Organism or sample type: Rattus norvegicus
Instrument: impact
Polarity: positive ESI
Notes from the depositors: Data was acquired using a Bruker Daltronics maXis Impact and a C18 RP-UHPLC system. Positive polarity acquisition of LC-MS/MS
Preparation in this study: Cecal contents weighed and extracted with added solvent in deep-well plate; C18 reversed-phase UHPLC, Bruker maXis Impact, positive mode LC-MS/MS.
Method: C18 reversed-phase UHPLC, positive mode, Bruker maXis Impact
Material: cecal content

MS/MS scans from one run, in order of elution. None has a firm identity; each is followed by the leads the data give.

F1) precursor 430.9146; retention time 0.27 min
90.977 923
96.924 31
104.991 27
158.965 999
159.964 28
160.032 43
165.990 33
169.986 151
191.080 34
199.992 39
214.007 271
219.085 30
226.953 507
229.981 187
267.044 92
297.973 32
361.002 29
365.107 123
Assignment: Reads as inorganic or metal-containing ion.

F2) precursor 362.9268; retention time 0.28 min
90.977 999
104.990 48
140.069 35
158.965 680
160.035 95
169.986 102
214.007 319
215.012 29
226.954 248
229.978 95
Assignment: Reads as inorganic or metal-containing ion.

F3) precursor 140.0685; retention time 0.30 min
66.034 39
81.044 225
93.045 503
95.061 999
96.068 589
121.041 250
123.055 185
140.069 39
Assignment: By mass alone: 95.061 C5H7N2+, 93.045 C5H5N2+, 81.044 C4H5N2+.

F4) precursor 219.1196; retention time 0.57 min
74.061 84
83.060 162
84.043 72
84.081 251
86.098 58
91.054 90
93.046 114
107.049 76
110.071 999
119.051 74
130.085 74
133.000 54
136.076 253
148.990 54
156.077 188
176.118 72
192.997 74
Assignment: By mass alone: 91.054 C7H7+, 83.060 C4H7N2+.

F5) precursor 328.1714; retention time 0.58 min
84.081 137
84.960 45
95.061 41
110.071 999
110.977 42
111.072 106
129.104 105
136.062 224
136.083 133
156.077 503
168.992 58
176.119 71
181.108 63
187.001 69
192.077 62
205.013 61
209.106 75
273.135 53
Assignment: By mass alone: 110.071 C5H8N3+, 84.081 C5H10N+. Commonly read as 110.071 (histidine immonium), though other structures fit.

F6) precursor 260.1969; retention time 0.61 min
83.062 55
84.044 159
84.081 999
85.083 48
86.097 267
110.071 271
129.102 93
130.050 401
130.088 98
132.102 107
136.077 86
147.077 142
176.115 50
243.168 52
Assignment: [M+H]+ of C12H25N3O3; probably H-Lys-Leu-OH, CC(C)CC(NC(=O)C(N)CCCCN)C(=O)O or a near isomer. Class: Carboxylic acids and derivatives.
Assigned peaks: 84.044 = C4H6NO+; 84.081 = C5H10N+; 86.097 = C5H12N+; 110.071 = C5H8N3+; 129.102 = C6H13N2O+; 130.050 = C5H8NO3+; 132.102 = C6H14NO2+; 147.077 = C5H11N2O3+
Structure candidates for C12H25N3O3 [M+H]+, most likely first: Lysyl-Isoleucine, CCC(C)C(NC(=O)C(N)CCCCN)C(=O)O: 0.09; isoleucyl-lysine, CCC(C)C(N)C(=O)NC(CCCCN)C(=O)O: 0.05; H-Lys-Leu-OH, CC(C)CC(NC(=O)C(N)CCCCN)C(=O)O: 0.05; 6-amino-2-(2-aminohexanoylamino)hexanoic acid, CCCCC(N)C(=O)NC(CCCCN)C(=O)O: 0.03; other: 0.78

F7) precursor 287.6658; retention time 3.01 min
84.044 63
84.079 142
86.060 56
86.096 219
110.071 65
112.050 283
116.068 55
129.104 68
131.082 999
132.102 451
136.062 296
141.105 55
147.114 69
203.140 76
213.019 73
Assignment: By mass alone: 86.060 C4H8NO+, 84.044 C4H6NO+.

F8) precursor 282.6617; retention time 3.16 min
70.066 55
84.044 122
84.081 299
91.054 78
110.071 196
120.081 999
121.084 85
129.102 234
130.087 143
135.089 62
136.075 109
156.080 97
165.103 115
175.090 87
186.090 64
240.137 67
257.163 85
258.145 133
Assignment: By mass alone: 70.066 C4H8N+.

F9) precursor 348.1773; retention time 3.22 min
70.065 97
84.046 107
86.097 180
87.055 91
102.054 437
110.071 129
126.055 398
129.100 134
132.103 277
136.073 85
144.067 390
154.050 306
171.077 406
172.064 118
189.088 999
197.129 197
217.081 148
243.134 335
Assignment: [M+H]+ of C14H25N3O7; a weak lead is Ser-Glu-Ile, CCC(C)C(NC(=O)C(CCC(=O)O)NC(=O)C(N)CO)C(=O)O or something close to it.
Assigned peaks: 70.065 = C4H8N+; 86.097 = C5H12N+; 87.055 = C3H7N2O+; 110.071 = C5H8N3+; 126.055 = C6H8NO2+; 132.103 = C6H14NO2+; 154.050 = C7H8NO3+; 171.077 = C7H11N2O3+; 172.064 = C10H8N2O+•; 189.088 = C7H13N2O4+; 197.129 = C10H17N2O2+; 243.134 = C11H19N2O4+
Structure candidates for C14H25N3O7 [M+H]+, most likely first: Ser-Glu-Leu, CC(C)CC(NC(=O)C(CCC(=O)O)NC(=O)C(N)CO)C(=O)O: 0.12; Ser-Glu-Ile, CCC(C)C(NC(=O)C(CCC(=O)O)NC(=O)C(N)CO)C(=O)O: 0.10; other: 0.78

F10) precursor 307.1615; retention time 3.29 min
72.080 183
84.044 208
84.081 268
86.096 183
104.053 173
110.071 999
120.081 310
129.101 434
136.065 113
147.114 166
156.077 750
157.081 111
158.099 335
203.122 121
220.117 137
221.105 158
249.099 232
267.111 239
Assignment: By mass alone: 120.081 C8H10N+, 86.096 C5H12N+, 84.081 C5H10N+, 84.044 C4H6NO+, 72.080 C4H10N+. Commonly read as 120.081 (phenylalanine immonium), 86.096 (leucine or isoleucine immonium), 84.081 (lysine or pipecolate immonium), though other structures fit.

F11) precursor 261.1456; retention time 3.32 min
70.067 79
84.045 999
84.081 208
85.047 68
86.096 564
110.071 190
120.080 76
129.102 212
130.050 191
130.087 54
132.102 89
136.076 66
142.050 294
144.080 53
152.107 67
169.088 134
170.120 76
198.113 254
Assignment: [M+H]+ of C11H20N2O5; probably gamma-Glutamylleucine, CC(C)CC(NC(=O)CCC(N)C(=O)O)C(=O)O or a near isomer. Class: Carboxylic acids and derivatives.
Assigned peaks: 84.045 = C4H6NO+; 84.081 = C5H10N+; 129.102 = C6H13N2O+; 130.050 = C5H8NO3+; 130.087 = C6H12NO2+; 132.102 = C6H14NO2+; 136.076 = C8H10NO+; 142.050 = C6H8NO3+; 144.080 = C10H10N+; 152.107 = C9H14NO+; 198.113 = C10H16NO3+ (loss of CH5NO2)
Structure candidates for C11H20N2O5 [M+H]+, most likely first: gamma-Glutamylleucine, CC(C)CC(NC(=O)CCC(N)C(=O)O)C(=O)O: 0.46; gamma-Glu-Ile, CCC(C)C(NC(=O)CCC(N)C(=O)O)C(=O)O: 0.05; CC(C)CC(NC(CCC(N)=O)C(=O)O)C(=O)O: 0.04; Glu-Leu, CC(C)CC(NC(=O)C(N)CCC(=O)O)C(=O)O: 0.03; other: 0.42

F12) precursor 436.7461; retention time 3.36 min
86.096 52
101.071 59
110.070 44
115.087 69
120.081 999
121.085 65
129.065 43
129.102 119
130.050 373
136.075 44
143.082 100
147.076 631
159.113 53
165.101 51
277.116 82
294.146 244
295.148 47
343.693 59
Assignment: By mass alone: 147.076 C5H11N2O3+, 130.050 C5H8NO3+, 120.081 C8H10N+, 115.087 C5H11N2O+, 101.071 C4H9N2O+, 86.096 C5H12N+. Commonly read as 120.081 (phenylalanine immonium), though other structures fit.

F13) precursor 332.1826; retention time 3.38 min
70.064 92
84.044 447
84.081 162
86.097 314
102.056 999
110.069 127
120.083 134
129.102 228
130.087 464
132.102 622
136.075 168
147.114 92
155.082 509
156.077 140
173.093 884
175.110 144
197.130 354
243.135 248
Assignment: C14H26N3O6+; most likely C14H25N3O6 as [M+H]+. No structure assigned.
Assigned peaks: 70.064 = C4H8N+; 84.044 = C4H6NO+; 84.081 = C5H10N+; 86.097 = C5H12N+; 102.056 = C4H8NO2+; 129.102 = C6H13N2O+; 130.087 = C6H12NO2+; 132.102 = C6H14NO2+; 136.075 = C8H10NO+; 147.114 = C6H15N2O2+; 155.082 = C7H11N2O2+; 156.077 = C6H10N3O2+; 173.093 = C7H13N2O3+; 175.110 = C10H13N3+•; 197.130 = C10H17N2O2+; 243.135 = C11H19N2O4+ (loss of C3H7NO2)

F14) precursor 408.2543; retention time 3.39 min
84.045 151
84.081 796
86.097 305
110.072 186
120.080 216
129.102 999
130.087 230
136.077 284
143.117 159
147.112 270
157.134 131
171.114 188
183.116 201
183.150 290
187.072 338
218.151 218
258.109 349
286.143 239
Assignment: By mass alone: 147.112 C6H15N2O2+, 136.077 C8H10NO+, 120.080 C8H10N+, 86.097 C5H12N+, 84.081 C5H10N+, 84.045 C4H6NO+. Commonly read as 136.077 (tyrosine immonium), 120.080 (phenylalanine immonium), 86.097 (leucine or isoleucine immonium), though other structures fit.

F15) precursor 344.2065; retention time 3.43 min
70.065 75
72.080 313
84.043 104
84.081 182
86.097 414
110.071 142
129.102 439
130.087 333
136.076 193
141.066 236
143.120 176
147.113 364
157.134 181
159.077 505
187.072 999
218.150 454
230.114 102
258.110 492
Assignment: By mass alone: 157.134 C8H17N2O+, 147.113 C6H15N2O2+, 110.071 C5H8N3+, 86.097 C5H12N+, 84.081 C5H10N+, 72.080 C4H10N+, 70.065 C4H8N+. Commonly read as 86.097 (leucine or isoleucine immonium), 84.081 (lysine or pipecolate immonium), though other structures fit.

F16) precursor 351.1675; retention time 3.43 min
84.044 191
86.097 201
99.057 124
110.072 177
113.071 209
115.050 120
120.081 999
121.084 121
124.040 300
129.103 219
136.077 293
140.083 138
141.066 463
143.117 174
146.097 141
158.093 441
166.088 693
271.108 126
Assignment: [M+H]+ of C16H22N4O5; probably Asn-Ala-Phe, CC(NC(=O)C(N)CC(N)=O)C(=O)NC(Cc1ccccc1)C(=O)O or a near isomer. Class: Polypeptides.
Assigned peaks: 84.044 = C4H6NO+; 86.097 = C5H12N+; 110.072 = C5H8N3+; 113.071 = C5H9N2O+; 115.050 = C4H7N2O2+; 120.081 = C8H10N+; 124.040 = C6H6NO2+; 129.103 = C6H13N2O+; 136.077 = C8H10NO+; 141.066 = C6H9N2O2+; 143.117 = C7H15N2O+; 146.097 = C10H12N+; 158.093 = C6H12N3O2+; 166.088 = C9H12NO2+; 271.108 = C15H15N2O3+ (loss of CH8N2O2)
Structure candidates for C16H22N4O5 [M+H]+, most likely first: Asn-Ala-Phe, CC(NC(=O)C(N)CC(N)=O)C(=O)NC(Cc1ccccc1)C(=O)O: 0.73; other: 0.27

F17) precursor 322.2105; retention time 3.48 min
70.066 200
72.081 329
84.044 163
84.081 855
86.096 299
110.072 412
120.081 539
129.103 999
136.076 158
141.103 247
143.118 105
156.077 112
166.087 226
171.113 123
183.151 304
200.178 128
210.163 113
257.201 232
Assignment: By mass alone: 141.103 C7H13N2O+, 129.103 C6H13N2O+, 120.081 C8H10N+, 86.096 C5H12N+, 84.081 C5H10N+, 84.044 C4H6NO+, 72.081 C4H10N+, 70.066 C4H8N+. Commonly read as 120.081 (phenylalanine immonium), 86.096 (leucine or isoleucine immonium), 84.081 (lysine or pipecolate immonium), though other structures fit.

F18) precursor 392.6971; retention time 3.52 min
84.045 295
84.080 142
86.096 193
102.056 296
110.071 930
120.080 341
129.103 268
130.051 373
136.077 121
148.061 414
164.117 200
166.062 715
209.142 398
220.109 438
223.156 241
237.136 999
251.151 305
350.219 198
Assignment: By mass alone: 130.051 C5H8NO3+, 120.080 C8H10N+, 102.056 C4H8NO2+, 86.096 C5H12N+, 84.045 C4H6NO+. Commonly read as 120.080 (phenylalanine immonium), 86.096 (leucine or isoleucine immonium), 84.045 (glutamate or glutamine fragment), though other structures fit.

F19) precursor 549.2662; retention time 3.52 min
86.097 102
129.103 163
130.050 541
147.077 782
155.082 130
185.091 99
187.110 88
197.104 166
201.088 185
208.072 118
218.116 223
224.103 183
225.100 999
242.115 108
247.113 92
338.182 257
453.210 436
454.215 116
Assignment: By mass alone: 147.077 C5H11N2O3+, 130.050 C5H8NO3+, 129.103 C6H13N2O+, 86.097 C5H12N+.

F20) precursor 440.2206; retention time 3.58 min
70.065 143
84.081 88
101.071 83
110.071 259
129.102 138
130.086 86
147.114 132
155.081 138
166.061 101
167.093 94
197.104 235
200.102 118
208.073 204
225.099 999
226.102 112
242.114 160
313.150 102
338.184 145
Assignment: By mass alone: 110.071 C5H8N3+, 101.071 C4H9N2O+, 84.081 C5H10N+, 70.065 C4H8N+. Commonly read as 110.071 (histidine immonium), though other structures fit. Ranked ion formulas (unconfirmed): C24H30N3O5+, score 0.08.

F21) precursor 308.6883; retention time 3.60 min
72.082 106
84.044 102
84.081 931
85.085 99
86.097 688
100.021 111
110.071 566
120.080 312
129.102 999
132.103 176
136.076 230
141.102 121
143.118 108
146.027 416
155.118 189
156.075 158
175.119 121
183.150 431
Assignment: By mass alone: 86.097 C5H12N+, 84.081 C5H10N+, 84.044 C4H6NO+. Commonly read as 86.097 (leucine or isoleucine immonium), 84.081 (lysine or pipecolate immonium), though other structures fit.

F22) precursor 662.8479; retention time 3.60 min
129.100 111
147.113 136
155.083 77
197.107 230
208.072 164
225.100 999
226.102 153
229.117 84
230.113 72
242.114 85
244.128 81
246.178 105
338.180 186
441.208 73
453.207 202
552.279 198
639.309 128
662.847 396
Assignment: By mass alone: 147.113 C6H15N2O2+.

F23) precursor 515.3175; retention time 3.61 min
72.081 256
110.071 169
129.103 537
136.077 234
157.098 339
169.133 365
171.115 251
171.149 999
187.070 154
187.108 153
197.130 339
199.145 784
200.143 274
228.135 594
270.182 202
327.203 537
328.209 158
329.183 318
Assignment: C23H43N6O7+; most likely C23H42N6O7 as [M+H]+. No structure assigned.
Assigned peaks: 72.081 = C4H10N+; 110.071 = C5H8N3+; 129.103 = C6H13N2O+; 136.077 = C8H10NO+; 157.098 = C7H13N2O2+; 169.133 = C9H17N2O+; 171.149 = C9H19N2O+; 187.070 = C5H9N5O3+•; 187.108 = C8H15N2O3+; 197.130 = C10H17N2O2+; 199.145 = C10H19N2O2+; 200.143 = C14H18N+; 228.135 = C10H18N3O3+; 270.182 = C13H24N3O3+; 327.203 = C15H27N4O4+; 329.183 = C14H25N4O5+
Structure candidates for C23H42N6O7 [M+H]+, most likely first: CC(NC(=O)C(NC(=O)CNC(=O)C(C)NC(=O)C(NC(=O)C(N)C(C)C)C(C)C)C(C)C)C(=O)O (in silico): 0.17; other: 0.83

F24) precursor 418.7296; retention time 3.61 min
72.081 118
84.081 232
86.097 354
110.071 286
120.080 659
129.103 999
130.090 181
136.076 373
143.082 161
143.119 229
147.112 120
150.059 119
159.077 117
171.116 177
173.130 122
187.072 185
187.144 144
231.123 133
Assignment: By mass alone: 147.112 C6H15N2O2+, 143.119 C7H15N2O+, 120.080 C8H10N+, 86.097 C5H12N+, 84.081 C5H10N+, 72.081 C4H10N+. Commonly read as 120.080 (phenylalanine immonium), 86.097 (leucine or isoleucine immonium), 84.081 (lysine or pipecolate immonium), though other structures fit.

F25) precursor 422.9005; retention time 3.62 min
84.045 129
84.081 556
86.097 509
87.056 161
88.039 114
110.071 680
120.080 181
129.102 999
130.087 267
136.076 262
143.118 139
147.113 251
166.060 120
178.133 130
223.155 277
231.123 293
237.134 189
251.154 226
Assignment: By mass alone: 147.113 C6H15N2O2+, 136.076 C8H10NO+, 130.087 C6H12NO2+, 110.071 C5H8N3+, 88.039 C3H6NO2+, 87.056 C3H7N2O+, 86.097 C5H12N+, 84.081 C5H10N+, 84.045 C4H6NO+. Commonly read as 136.076 (tyrosine immonium), 110.071 (histidine immonium), 86.097 (leucine or isoleucine immonium), though other structures fit.
